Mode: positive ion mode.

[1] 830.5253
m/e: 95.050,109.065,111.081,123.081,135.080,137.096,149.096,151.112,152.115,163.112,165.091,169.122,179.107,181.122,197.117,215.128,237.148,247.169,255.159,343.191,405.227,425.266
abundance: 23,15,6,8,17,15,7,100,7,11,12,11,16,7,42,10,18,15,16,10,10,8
assignment: C6H7O+,C7H9O+,C7H11O+,C8H11O+,C9H11O+,C9H13O+,C10H13O+,C10H15O+,-,C11H15O+,C10H13O2+,C10H17O2+,C11H15O2+,C11H17O2+,C11H17O3+,C11H19O4+,C14H21O3+,C16H23O2+,C14H23O4+,C21H27O4+,C23H33O6+,-
C43H76NO14+; most likely C43H72O14 as [M+NH4]+. No structure assigned. (p = 0.77). Observed at 10.4 min.

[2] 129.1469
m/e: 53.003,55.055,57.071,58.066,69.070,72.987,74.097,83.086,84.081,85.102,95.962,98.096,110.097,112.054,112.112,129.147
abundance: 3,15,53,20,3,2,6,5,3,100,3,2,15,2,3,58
No confident formula. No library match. Observed at 10.4 min.

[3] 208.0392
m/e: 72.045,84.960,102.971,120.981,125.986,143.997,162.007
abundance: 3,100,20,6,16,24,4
Reads as calcium adduct ion (CaC7H10N3O2+). (p = 0.80). Observed at 10.5 min.

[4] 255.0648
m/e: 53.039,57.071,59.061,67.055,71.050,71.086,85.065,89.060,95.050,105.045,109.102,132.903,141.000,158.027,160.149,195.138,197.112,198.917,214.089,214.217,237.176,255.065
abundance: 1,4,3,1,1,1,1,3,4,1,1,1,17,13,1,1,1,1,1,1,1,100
Ion formula probably C15H11O4+. The call may need more than this one scan. Observed at 10.6 min.

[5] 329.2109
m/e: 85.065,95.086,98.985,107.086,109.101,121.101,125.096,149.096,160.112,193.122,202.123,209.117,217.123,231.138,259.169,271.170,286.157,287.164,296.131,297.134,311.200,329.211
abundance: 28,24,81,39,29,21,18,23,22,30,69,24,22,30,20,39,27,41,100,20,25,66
assignment: C5H9O+,C7H11+,-,C8H11+,C8H13+,C9H13+,C8H13O+,C10H13O+,-,C12H17O2+,-,C12H17O3+,C14H17O2+,C15H19O2+,C17H23O2+,C18H23O2+,C18H22O3+•,C18H23O3+,-,-,C21H27O2+,C21H29O3+ (precursor)
Ion formula probably C21H29O3+. (p = 0.89). Observed at 10.6 min.

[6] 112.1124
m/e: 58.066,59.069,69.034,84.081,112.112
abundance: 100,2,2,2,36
assignment: C3H8N+,-,-,-,C7H14N+ (precursor)
Ion formula probably C7H14N+. The call may need more than this one scan. (p = 0.67). Observed at 10.7 min.
Possible structures for C7H14N [M]+ (probability): 1,1-dimethyl-3,6-dihydro-2H-pyridin-1-ium, C[N+]1(C)CC=CCC1, p=0.26 | none of these, p=0.74

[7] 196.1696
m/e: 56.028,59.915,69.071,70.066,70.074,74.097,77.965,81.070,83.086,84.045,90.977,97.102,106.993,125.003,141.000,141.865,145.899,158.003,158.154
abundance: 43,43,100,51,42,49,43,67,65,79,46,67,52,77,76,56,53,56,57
Ion formula probably C12H22NO+. Some main peaks are unassigned, so the spectrum may be mixed. Observed at 10.7 min.

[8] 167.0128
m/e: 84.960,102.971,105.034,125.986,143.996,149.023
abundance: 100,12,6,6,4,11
Likely inorganic or metal-containing ion. (p = 0.80). Observed at 10.7 min.

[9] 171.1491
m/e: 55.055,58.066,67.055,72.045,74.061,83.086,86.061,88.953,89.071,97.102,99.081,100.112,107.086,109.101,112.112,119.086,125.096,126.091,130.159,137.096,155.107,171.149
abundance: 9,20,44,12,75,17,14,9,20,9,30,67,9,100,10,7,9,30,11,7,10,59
assignment: C4H7+,C3H8N+,C5H7+,C3H6NO+,C3H8NO+,C6H11+,C4H8NO+,-,C3H9N2O+,C7H13+,C6H11O+,C6H14N+,C8H11+,C8H13+,C7H14N+,-,C8H13O+,C7H12NO+,-,-,-,C9H19N2O+ (precursor)
C9H19N2O+; most likely C9H18N2O as [M+H]+. No structure assigned. (p = 0.85). Observed at 10.7 min.

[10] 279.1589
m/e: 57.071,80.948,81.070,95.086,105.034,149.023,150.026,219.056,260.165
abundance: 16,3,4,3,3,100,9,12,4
assignment: C4H9+,-,-,-,-,C8H5O3+,-,-,-
C16H23O4+; most likely C16H22O4 as [M+H]+. No structure assigned. Likely class: Benzene and substituted derivatives. (p = 0.97). Observed at 10.8 min.
Possible structures for C16H22O4 [M+H]+ (probability): Dibutyl phthalate, CCCCOC(=O)c1ccccc1C(=O)OCCCC, p=0.30 | Diisobutyl phthalate, CC(C)COC(=O)c1ccccc1C(=O)OCC(C)C, p=0.08 | none of these, p=0.62

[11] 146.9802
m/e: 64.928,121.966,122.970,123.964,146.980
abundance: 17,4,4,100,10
Likely inorganic or metal-containing ion. (p = 0.80). Observed at 10.8 min.

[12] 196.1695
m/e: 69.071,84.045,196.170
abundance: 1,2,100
assignment: C5H9+,C4H6NO+,C12H22NO+ (precursor)
C12H22NO+; most likely C12H21NO as [M+H]+. No structure assigned. This scan alone may not settle the call. (p = 0.85). Observed at 10.8 min.

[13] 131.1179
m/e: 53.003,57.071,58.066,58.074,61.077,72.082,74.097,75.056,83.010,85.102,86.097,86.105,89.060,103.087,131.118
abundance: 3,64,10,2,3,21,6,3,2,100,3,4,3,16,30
assignment: -,C4H9+,C3H8N+,-,-,C4H10N+,C4H12N+,-,-,-,-,-,-,C4H11N2O+,C6H15N2O+ (precursor)
C6H15N2O+; most likely C6H14N2O as [M+H]+. No structure assigned. (p = 0.93). Observed at 10.9 min.
Possible structures for C6H14N2O [M+H]+ (probability): N-butyl-N-ethylnitrous amide, CCCCN(CC)N=O, p=0.31 | none of these, p=0.69

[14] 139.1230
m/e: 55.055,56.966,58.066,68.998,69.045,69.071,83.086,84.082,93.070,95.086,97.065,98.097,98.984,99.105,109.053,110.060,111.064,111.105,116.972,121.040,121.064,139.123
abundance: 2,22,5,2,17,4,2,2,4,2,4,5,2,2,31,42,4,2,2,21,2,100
Ion formula probably C8H15N2+. The call may need more than this one scan. Observed at 10.9 min.

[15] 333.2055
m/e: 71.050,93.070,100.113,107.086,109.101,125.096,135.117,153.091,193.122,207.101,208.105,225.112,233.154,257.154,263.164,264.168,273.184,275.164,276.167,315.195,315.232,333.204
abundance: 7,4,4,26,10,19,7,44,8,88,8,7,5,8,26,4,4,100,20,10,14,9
assignment: C4H7O+,-,-,C8H11+,C8H13+,C8H13O+,C10H15+,C9H13O2+,C12H17O2+,C12H15O3+,-,C12H17O4+,C15H21O2+,C17H21O2+,C16H23O3+,-,-,C17H23O3+,-,C20H27O3+,-,C20H29O4+ (precursor)
Tentatively Cannabichromanon, CCCCCc1cc(O)c2c(c1)OC(C)(C)C(CCC(C)=O)C2=O or a related isomer (C20H28O4, [M+H]+). (p = 0.52). Observed at 10.9 min.
Possible structures for C20H28O4 [M+H]+ (probability): Cannabichromanon, CCCCCc1cc(O)c2c(c1)OC(C)(C)C(CCC(C)=O)C2=O, p=0.47 | none of these, p=0.53

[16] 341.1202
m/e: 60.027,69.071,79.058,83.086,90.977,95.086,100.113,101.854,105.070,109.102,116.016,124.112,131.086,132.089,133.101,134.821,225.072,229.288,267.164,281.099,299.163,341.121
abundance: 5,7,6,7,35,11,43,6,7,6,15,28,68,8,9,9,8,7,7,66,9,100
assignment: -,C5H9+,-,C6H11+,-,C7H11+,-,-,C8H9+,C8H13+,-,-,C10H11+,-,C10H13+,-,-,-,-,C12H18NaO6+,-,C14H22NaO8+ (precursor)
Likely Acetyltriethyl citrate, CCOC(=O)CC(CC(=O)OCC)(OC(C)=O)C(=O)OCC (C14H22O8, [M+Na]+). Likely class: Carboxylic acids and derivatives. This ion alone may not settle the call. (p = 0.71). Observed at 10.9 min.

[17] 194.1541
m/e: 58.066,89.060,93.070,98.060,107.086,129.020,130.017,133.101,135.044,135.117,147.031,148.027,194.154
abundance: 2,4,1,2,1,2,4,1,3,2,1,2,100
Ion formula probably C12H20NO+. The call may need more than this one scan. Observed at 11.0 min.

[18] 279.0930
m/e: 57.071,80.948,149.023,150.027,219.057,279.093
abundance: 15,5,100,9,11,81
Ion formula probably C18H16OP+. Some main peaks are unassigned, so the spectrum may be mixed. Observed at 11.0 min.

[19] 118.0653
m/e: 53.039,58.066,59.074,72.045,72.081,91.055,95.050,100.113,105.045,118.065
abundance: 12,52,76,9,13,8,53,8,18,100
Ion formula probably C8H8N+. The call may need more than this one scan. Observed at 11.1 min.

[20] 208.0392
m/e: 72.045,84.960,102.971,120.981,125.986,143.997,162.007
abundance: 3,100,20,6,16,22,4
Reads as calcium adduct ion (CaC7H10N3O2+). (p = 0.80). Observed at 11.1 min.

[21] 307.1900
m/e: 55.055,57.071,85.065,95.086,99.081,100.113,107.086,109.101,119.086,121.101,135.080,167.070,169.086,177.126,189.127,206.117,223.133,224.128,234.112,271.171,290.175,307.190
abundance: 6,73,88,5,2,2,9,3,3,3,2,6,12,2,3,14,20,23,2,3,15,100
assignment: C4H7+,C4H9+,C5H9O+,C7H11+,-,-,C8H11+,-,-,-,-,C9H11O3+,C9H13O3+,-,-,-,C13H19O3+,-,-,-,-,C18H27O4+ (precursor)
Ion formula probably C18H27O4+. (p = 0.79). Observed at 11.1 min.

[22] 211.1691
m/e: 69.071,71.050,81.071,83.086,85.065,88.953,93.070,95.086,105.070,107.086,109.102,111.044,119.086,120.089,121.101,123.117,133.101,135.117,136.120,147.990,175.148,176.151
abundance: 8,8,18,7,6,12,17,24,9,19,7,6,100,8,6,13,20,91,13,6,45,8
assignment: C5H9+,C4H7O+,C6H9+,C6H11+,C5H9O+,-,C7H9+,C7H11+,C8H9+,C8H11+,C8H13+,C6H7O2+,-,-,C9H13+,C9H15+,C10H13+,C10H15+,-,-,C13H19+,-
C13H23O2+; most likely C13H22O2 as [M+H]+. No structure assigned. (p = 0.89). Observed at 11.1 min.

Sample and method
Organism listed for the study: Water
Method: in-house method, reversed-phase LC-HRMS
Material: river water passive sampler extract
MassIVE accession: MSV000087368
